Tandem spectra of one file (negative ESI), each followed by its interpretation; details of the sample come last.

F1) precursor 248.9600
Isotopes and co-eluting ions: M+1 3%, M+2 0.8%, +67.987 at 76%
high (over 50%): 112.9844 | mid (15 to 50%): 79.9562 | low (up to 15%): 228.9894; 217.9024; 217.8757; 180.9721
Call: Likely inorganic or metal-containing ion. (p = 0.80). Eluted at 8.2 min. CE 40.

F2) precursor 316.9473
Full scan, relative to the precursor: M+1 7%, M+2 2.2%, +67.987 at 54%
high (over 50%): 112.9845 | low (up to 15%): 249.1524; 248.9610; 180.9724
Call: Probably not a sample metabolite as such: salt cluster ion, C5HO6F6Na2-. (p = 0.95). Eluted at 8.2 min. CE 40.

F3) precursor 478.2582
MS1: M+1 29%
high (over 50%): 217.9186; 214.0480 [C5H13NO6P-] | mid (15 to 50%): 217.9454; 140.0107 [C2H7NO4P-]; 78.9579 [O3P-] | low (up to 15%): 222.1699 [C10H24NO4-]; 152.9949 [C3H6O5P-]
Call: Best ion formula, uncertain: C22H41NO8P-. Another ion of the same compound would help confirm this. (p = 0.71). Eluted at 8.2 min. CE 40.

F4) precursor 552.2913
high (over 50%): 152.9948 [C3H6O5P-] | mid (15 to 50%): 552.2961 [C25H47NO10P- (precursor)]; 227.2009 [C14H27O2-]; 217.9352; 78.9578 [O3P-] | low (up to 15%): 484.2048; 394.7291; 324.0870; 285.1474 [C18H21O3-]; 241.8015; 228.2047; 224.8290; 224.8071; 217.8932; 101.9661; 96.9682 [H2O4P-]
Call: Likely the lipid PS 19:0 (C25H48NO10P, [M-H]-). (p = 0.78). Eluted at 8.2 min. CE 40.

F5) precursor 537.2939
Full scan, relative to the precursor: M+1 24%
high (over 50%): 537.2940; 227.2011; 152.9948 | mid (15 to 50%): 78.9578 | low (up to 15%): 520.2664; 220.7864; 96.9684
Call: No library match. Ranked ion formulas (unconfirmed): C24H46N2O9P- (score 0.16, explains 80%). Eluted at 8.2 min. CE 40.

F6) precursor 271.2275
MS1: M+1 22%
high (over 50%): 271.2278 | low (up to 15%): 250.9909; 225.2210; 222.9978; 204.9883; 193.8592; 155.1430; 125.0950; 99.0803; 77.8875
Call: The ion is C16H31O3-. Eluted at 8.2 min. CE 40.

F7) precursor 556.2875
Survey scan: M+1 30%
high (over 50%): 227.2010 [C14H27O2-] | mid (15 to 50%): 556.2898 [C24H47NO11P- (precursor)]; 424.2486; 218.8186; 196.0371 [C5H11NO5P-]; 152.9949 [C3H6O5P-]; 78.9578 [O3P-] | low (up to 15%): 510.1979; 299.1082; 296.8583; 268.0580 [C8H15NO7P-]; 248.8251; 218.7928; 121.9998 [C2H5NO3P-]; 110.0201
Call: A weak lead: LPS 16:0, C22H44NO9P, [M+CH3COO]-. Another ion of the same compound would help confirm this. (p = 0.64). Eluted at 8.2 min. CE 40.

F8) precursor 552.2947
high (over 50%): 152.9949 [C3H6O5P-] | mid (15 to 50%): 552.2958 [C25H47NO10P- (precursor)]; 227.2008 [C14H27O2-]; 218.7833; 217.9193; 78.9578 [O3P-] | low (up to 15%): 484.2065; 460.1552; 424.2477; 324.0872; 276.1383 [C19H18NO-]; 239.7837; 228.2040; 218.8044; 218.7644; 217.9497; 217.8877
Call: Best ion formula, uncertain: C25H47NO10P-. Another ion of the same compound would help confirm this. (p = 0.83). Eluted at 8.3 min. CE 40.

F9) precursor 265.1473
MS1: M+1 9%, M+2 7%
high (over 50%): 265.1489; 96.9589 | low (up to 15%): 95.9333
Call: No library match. Ranked ion formulas (unconfirmed): C12H25O4S- (score 0.74, explains 56%). Top candidate: [M-H]- of C12H26O4S. Eluted at 8.3 min. CE 40.

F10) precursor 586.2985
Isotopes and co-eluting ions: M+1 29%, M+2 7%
high (over 50%): 227.2012 [C14H27O2-] | mid (15 to 50%): 586.2997 [C25H49NO12P- (precursor)]; 424.2467 [C19H39NO7P-]; 78.9577 [O3P-] | low (up to 15%): 268.0580; 228.2042; 196.0373 [C5H11NO5P-]; 152.9946 [C3H6O5P-]; 140.0106 [C2H7NO4P-]
Call: Best ion formula, uncertain: C25H49NO12P-. (p = 0.62). Eluted at 8.3 min. CE 40.
Candidates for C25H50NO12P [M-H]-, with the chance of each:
CCCCCCCCCCCCCC(=O)OCC(O)COP(=O)(O)OCCNCC1(O)OCC(O)C(O)C1O (in silico), p=0.10
other, p=0.90

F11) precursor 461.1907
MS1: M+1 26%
high (over 50%): 225.1853 [C14H25O2-] | mid (15 to 50%): 393.2043 [C18H34O7P- (CHNaO2 lost)] | low (up to 15%): 314.9862; 289.0916; 225.2090; 224.8246; 224.8026; 161.8276; 158.8028; 121.8861; 78.9579 [O3P-]; 59.9616
Call: C19H35NaO9P-; most likely C18H35O7P as [M-H+HCOONa]-. No structure assigned. Another ion of the same compound would help confirm this. (p = 0.76). Eluted at 8.3 min. CE 40.

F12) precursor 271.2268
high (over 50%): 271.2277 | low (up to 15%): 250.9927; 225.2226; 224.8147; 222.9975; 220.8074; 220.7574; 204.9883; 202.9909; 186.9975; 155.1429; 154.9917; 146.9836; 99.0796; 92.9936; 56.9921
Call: The ion is C16H31O3-. A better scan would help confirm this. Eluted at 8.3 min. CE 40.

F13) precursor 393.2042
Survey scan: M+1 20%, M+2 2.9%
high (over 50%): 225.1856 [C14H25O2-] | low (up to 15%): 393.2041 [C18H34O7P- (precursor)]; 226.1877; 185.0210; 110.9839; 78.9578
Call: C18H34O7P-; most likely C18H35O7P as [M-H]-. No structure assigned. (p = 0.82). Eluted at 8.3 min. CE 40.
Candidates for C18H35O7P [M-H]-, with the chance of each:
CCCCC=CCCCCCCCC(=O)OCC(O)COP(=O)(O)OC (in silico), p=0.11
CCCCC=CCCCCCCCC(=O)OC(CO)COP(=O)(O)OC (in silico), p=0.07
other, p=0.82

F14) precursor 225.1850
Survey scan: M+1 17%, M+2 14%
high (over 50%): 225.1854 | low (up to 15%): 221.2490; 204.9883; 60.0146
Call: Best ion formula, uncertain: C14H25O2-. A better scan would help confirm this. Eluted at 8.3 min. CE 40.

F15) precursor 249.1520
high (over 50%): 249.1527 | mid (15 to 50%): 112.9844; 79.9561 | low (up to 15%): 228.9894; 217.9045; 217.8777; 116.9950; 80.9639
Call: [M-H]- of C12H26O3S; probably 1-dodecanesulfonic acid, CCCCCCCCCCCCS(=O)(=O)O or a near isomer. (p = 0.71) The spectrum may be mixed. Eluted at 8.3 min. CE 40.
Candidates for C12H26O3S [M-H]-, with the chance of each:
1-dodecanesulfonic acid, CCCCCCCCCCCCS(=O)(=O)O, p=0.71
other, p=0.29

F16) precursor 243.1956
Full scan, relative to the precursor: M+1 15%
high (over 50%): 243.1961 [C14H27O3- (precursor)]; 59.0126 [C2H3O2-] | mid (15 to 50%): 174.9549 | low (up to 15%): 202.9923; 146.9599; 118.9649
Call: [M-H]- of C14H28O3; a weak lead is hydroxytetradecanoate, CCCCCCCCCCCC(O)CC(=O)O or something close to it. Likely class: Fatty Acyls. (p = 0.66). Eluted at 8.3 min. CE 40.
Candidates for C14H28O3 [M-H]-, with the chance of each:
hydroxytetradecanoate, CCCCCCCCCCCC(O)CC(=O)O, p=0.66
other, p=0.34

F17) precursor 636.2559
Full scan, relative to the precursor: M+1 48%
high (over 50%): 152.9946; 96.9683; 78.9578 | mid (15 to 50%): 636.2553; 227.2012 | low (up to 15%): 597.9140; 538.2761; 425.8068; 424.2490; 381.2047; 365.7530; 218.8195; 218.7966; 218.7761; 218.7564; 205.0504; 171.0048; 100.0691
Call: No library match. Ranked ion formulas (unconfirmed): C31H43NO11P- (score 0.36, explains 69%). Eluted at 8.3 min. CE 40.

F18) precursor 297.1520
high (over 50%): 297.1527 [C16H25O3S- (precursor)] | mid (15 to 50%): 183.0112 [C8H7O3S-] | low (up to 15%): 295.2631; 276.9904; 256.9843; 248.9943; 235.7762; 228.9890; 218.8106; 218.7884; 218.7682; 218.7478; 216.0093; 197.0258; 184.0188 [C8H8O3S-•]; 147.0298; 85.0667; 80.0765
Call: C16H25O3S-; most likely C16H26O3S as [M-H]-. No structure assigned. Likely class: Benzene and substituted derivatives. A better scan would help confirm this. (p = 0.93). Eluted at 8.3 min. CE 40.
Candidates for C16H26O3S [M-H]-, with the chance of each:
4-decan-3-ylbenzenesulfonic acid, CCCCCCCC(CC)c1ccc(S(=O)(=O)O)cc1, p=0.17
4-decan-2-ylbenzenesulfonic acid, CCCCCCCCC(C)c1ccc(S(=O)(=O)O)cc1, p=0.06
4-decylbenzenesulfonic acid, CCCCCCCCCCc1ccc(S(=O)(=O)O)cc1, p=0.04
4-decan-5-ylbenzenesulfonic acid, CCCCCC(CCCC)c1ccc(S(=O)(=O)O)cc1, p=0.04
C10-LAS, CCCCCCC(CCC)c1ccc(S(=O)(=O)O)cc1, p=0.03
other, p=0.66

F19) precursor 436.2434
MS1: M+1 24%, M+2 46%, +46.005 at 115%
high (over 50%): 239.2011 [C15H27O2-] | mid (15 to 50%): 436.2473 [C20H39NO7P- (precursor)]; 269.2121 [C16H29O3-]; 78.9578 [O3P-]; 59.0126 [C2H3O2-] | low (up to 15%): 311.9739; 268.2360; 267.2322; 240.2043; 239.2219; 227.2011 [C14H27O2-]; 196.0370 [C5H11NO5P-]; 185.0218 [C4H10O6P-]; 167.0098 [C4H8O5P-]; 152.9951; 140.0106 [C2H7NO4P-]; 110.9841 [CH4O4P-]
Call: A weak lead: LPE 15:1, C20H40NO7P, [M-H]-. (p = 0.51). Eluted at 8.3 min. CE 40.

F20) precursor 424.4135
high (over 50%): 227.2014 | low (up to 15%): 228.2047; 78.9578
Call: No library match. Ranked ion formulas (unconfirmed): C27H54NO2- (score 0.61, explains 60%). Top candidate: [M-H]- of C27H55NO2. The spectrum may be mixed. Eluted at 8.3 min. CE 40.

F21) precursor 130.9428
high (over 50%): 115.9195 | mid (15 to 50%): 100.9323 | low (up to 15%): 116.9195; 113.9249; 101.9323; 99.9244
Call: Likely inorganic or metal-containing ion. (p = 0.80). Eluted at 8.3 min. CE 40.

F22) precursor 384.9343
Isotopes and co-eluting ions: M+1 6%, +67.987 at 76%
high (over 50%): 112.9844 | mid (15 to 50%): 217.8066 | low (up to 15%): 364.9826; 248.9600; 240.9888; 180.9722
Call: Probably not a sample metabolite as such: salt cluster ion, C6O6F9Na2-. (p = 0.96). Eluted at 8.3 min. CE 40.

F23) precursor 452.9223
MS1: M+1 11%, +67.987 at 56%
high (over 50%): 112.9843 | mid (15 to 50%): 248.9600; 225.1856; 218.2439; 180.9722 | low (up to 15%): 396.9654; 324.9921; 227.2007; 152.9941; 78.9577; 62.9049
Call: Probably not a sample metabolite as such: salt cluster ion, C7H7O14Na6-. (p = 0.90). Eluted at 8.3 min. CE 40.

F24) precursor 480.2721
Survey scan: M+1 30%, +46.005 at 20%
high (over 50%): 227.2009 [C14H27O2-] | mid (15 to 50%): 480.2727 [C22H43NO8P- (precursor)]; 283.2279 [C17H31O3-]; 218.8009; 78.9577 [O3P-]; 59.0125 [C2H3O2-] | low (up to 15%): 255.2355; 253.2166 [C16H29O2-]; 228.2056; 152.9944 [C3H6O5P-]; 140.0108 [C2H7NO4P-]; 100.1382; 87.0712
Call: C22H43NO8P-; most likely C22H44NO8P as [M-H]-. No structure assigned. (p = 0.93). Eluted at 8.3 min. CE 40.

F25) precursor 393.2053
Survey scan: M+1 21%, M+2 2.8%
high (over 50%): 225.1857 [C14H25O2-] | mid (15 to 50%): 393.2044 [C18H34O7P- (precursor)] | low (up to 15%): 226.1889; 185.0213; 167.0106 [C4H8O5P-]; 110.9840 [CH4O4P-]; 78.9578 [O3P-]
Call: C18H34O7P-; most likely C18H35O7P as [M-H]-. No structure assigned. (p = 0.82). Eluted at 8.3 min. CE 40.
Candidates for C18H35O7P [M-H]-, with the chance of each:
CCCCC=CCCCCCCCC(=O)OCC(O)COP(=O)(O)OC (in silico), p=0.11
CCCCC=CCCCCCCCC(=O)OC(CO)COP(=O)(O)OC (in silico), p=0.07
other, p=0.82

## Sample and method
Organism: Edwardsiella tarda
Acquired on: Agilent 6470A
Preparation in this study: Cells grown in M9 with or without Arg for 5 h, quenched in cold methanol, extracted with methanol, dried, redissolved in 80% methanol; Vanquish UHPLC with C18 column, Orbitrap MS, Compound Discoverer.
Sample metadata: strain: ATCC 15947; time: 5 h; medium: M9 minimal medium; treatment: control (no arginine); material: Bacterial cells
Data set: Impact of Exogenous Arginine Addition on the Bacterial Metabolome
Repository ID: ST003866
